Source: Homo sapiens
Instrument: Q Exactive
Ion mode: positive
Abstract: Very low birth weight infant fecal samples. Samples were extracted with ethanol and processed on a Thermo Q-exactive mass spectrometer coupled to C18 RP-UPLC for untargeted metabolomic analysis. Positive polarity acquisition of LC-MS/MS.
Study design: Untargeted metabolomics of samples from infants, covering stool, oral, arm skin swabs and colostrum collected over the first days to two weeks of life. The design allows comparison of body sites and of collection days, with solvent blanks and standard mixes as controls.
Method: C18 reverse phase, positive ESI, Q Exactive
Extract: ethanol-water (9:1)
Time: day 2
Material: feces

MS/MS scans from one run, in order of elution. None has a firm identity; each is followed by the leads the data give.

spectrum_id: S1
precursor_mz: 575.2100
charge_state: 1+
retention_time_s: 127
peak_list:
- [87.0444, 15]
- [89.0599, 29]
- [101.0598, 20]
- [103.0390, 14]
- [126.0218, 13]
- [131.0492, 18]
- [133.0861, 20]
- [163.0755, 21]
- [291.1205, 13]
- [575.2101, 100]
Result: [M+Na]+ of C27H36O12; a weak lead is Lyoniside, COc1cc(C2c3c(cc(OC)c(O)c3OC)CC(CO)C2COC2OCC(O)C(O)C2O)cc(OC)c1O or something close to it.
Candidates for C27H36O12 [M+Na]+, with the chance of each: Lyoniside, COc1cc(C2c3c(cc(OC)c(O)c3OC)CC(CO)C2COC2OCC(O)C(O)C2O)cc(OC)c1O (0.17); none of these (0.83)
Fragment ions: 87.0444: C4H7O2+; 89.0599: C4H9O2+; 101.0598: C5H9O2+; 103.0390: C4H7O3+; 131.0492: C9H7O+; 133.0861: C6H13O3+; 163.0755: C10H11O2+; 291.1205: C14H20NaO5+; 575.2101: C27H36NaO12+ (precursor)

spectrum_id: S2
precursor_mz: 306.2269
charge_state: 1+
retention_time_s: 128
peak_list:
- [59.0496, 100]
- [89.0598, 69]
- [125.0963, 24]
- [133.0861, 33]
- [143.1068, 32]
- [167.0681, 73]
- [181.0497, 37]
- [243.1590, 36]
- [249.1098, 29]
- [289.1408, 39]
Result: Ion C15H32NO5+, likely [M+NH4]+ of C15H28O5; structure open.
Fragment ions: 59.0496: C3H7O+; 89.0598: C4H9O2+; 125.0963: C8H13O+; 133.0861: C6H13O3+; 143.1068: C8H15O2+; 243.1590: C13H23O4+ (C2H9NO lost)

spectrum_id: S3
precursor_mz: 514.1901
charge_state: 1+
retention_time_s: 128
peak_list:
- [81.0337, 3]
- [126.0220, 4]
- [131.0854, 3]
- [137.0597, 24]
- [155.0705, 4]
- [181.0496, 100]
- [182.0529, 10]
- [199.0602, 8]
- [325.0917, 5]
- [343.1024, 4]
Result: [M+NH4]+ of C23H28O12; a weak lead is COc1cc(CO)ccc1OC1OC(COC(=O)c2cc(OC)c(O)c(OC)c2)C(O)C(O)C1O or something close to it. Likely class: Tannins.
Candidates for C23H28O12 [M+NH4]+, with the chance of each: COc1cc(CO)ccc1OC1OC(COC(=O)c2cc(OC)c(O)c(OC)c2)C(O)C(O)C1O (0.56); none of these (0.44)
Fragment ions: 137.0597: C8H9O2+; 181.0496: C9H9O4+; 199.0602: C9H11O5+; 325.0917: C15H17O8+; 343.1024: C15H19O9+

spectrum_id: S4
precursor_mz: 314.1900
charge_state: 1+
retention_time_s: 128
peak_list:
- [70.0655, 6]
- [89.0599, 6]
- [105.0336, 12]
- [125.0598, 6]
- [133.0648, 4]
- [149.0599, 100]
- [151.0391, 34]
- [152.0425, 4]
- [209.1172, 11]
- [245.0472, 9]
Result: Fragments with one fitting formula: 89.0599 C4H9O2+, 70.0655 C4H8N+. No formula scored well. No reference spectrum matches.

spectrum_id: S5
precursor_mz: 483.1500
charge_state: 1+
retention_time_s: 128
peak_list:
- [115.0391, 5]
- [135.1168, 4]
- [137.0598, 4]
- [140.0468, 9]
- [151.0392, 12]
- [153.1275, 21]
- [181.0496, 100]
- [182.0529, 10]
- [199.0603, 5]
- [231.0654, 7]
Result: [M+H]+ of C22H26O12; a weak lead is 4-Hydroxy-2-methoxyphenol 1-O-(6-O-syringoyl)glucoside, COc1cc(O)ccc1OC1OC(COC(=O)c2cc(OC)c(O)c(OC)c2)C(O)C(O)C1O or something close to it.
Candidates for C22H26O12 [M+H]+, with the chance of each: COc1cc(OC2OC(COC(=O)c3cc(OC)c(O)c(OC)c3)C(O)C(O)C2O)ccc1O (0.13); 4-Hydroxy-2-methoxyphenol 1-O-(6-O-syringoyl)glucoside, COc1cc(O)ccc1OC1OC(COC(=O)c2cc(OC)c(O)c(OC)c2)C(O)C(O)C1O (0.07); none of these (0.80)
Fragment ions: 115.0391: C5H7O3+; 135.1168: C10H15+; 137.0598: C8H9O2+; 151.0392: C8H7O3+; 153.1275: C10H17O+; 181.0496: C9H9O4+; 199.0603: C9H11O5+; 231.0654: C13H11O4+

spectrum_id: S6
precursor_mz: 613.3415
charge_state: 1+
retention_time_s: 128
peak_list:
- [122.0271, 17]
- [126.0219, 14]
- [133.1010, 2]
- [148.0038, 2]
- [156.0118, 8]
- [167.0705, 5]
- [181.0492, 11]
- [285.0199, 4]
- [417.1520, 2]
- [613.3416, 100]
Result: The ion is C26H54NaO14+. This ion alone may not settle the call.

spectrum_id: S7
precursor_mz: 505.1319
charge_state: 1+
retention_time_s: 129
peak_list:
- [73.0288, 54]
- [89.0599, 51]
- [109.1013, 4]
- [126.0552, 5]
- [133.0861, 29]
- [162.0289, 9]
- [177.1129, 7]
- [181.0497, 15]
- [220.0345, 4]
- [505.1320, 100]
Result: [M+Na]+ of C22H26O12; a weak lead is 4-Hydroxy-2-methoxyphenol 1-O-(6-O-syringoyl)glucoside, COc1cc(O)ccc1OC1OC(COC(=O)c2cc(OC)c(O)c(OC)c2)C(O)C(O)C1O or something close to it. Likely class: Tannins.
Candidates for C22H26O12 [M+Na]+, with the chance of each: 4-Hydroxy-2-methoxyphenol 1-O-(6-O-syringoyl)glucoside, COc1cc(O)ccc1OC1OC(COC(=O)c2cc(OC)c(O)c(OC)c2)C(O)C(O)C1O (0.18); COc1cc(OC2OC(COC(=O)c3cc(OC)c(O)c(OC)c3)C(O)C(O)C2O)ccc1O (0.12); none of these (0.70)
Fragment ions: 73.0288: C3H5O2+; 89.0599: C4H9O2+; 109.1013: C8H13+; 133.0861: C6H13O3+; 162.0289: C7H7NaO3+•; 177.1129: C8H17O4+; 181.0497: C9H9O4+; 505.1320: C22H26NaO12+ (precursor)

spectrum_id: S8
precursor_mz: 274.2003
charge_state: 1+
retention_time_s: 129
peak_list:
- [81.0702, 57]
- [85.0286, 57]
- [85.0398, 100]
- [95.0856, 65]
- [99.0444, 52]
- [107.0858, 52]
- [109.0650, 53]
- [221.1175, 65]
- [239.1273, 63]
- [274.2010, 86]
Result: Ion formula probably C14H28NO4+. A better scan would help confirm this.
Fragment ions: 81.0702: C6H9+; 85.0286: C4H5O2+; 95.0856: C7H11+; 99.0444: C5H7O2+; 107.0858: C8H11+; 109.0650: C7H9O+; 274.2010: C14H28NO4+ (precursor)
